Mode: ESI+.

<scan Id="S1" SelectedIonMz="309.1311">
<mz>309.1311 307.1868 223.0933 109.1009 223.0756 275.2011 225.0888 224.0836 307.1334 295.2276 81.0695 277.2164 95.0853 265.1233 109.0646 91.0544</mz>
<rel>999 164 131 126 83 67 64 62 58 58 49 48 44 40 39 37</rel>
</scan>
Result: Tentative composition C14H22NaO6+. A better scan would help confirm this. Retention 530 s.

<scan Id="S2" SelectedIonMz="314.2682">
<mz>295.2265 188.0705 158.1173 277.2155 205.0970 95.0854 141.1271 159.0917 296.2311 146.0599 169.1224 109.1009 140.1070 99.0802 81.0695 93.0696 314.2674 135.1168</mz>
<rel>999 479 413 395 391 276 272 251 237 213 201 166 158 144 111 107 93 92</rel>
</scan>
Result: Small ions: 169.1224 C10H17O2+, 158.1173 C8H16NO2+, 141.1271 C9H17O+, 140.1070 C8H14NO+, 109.1009 C8H13+, 99.0802 C6H11O+, 95.0854 C7H11+, 93.0696 C7H9+, 81.0695 C6H9+. Formula: undetermined. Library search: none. Retention 521 s.

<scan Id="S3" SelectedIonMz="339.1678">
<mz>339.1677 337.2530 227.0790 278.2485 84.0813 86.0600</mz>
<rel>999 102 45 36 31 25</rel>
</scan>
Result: Ion formula C18H24N2NaO3+; adduct and structure open. This ion alone may not settle the call. Retention 518 s.

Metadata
Mass spectrometer: impact II
Run details: method: positive mode, impact II; run type: blank
Title: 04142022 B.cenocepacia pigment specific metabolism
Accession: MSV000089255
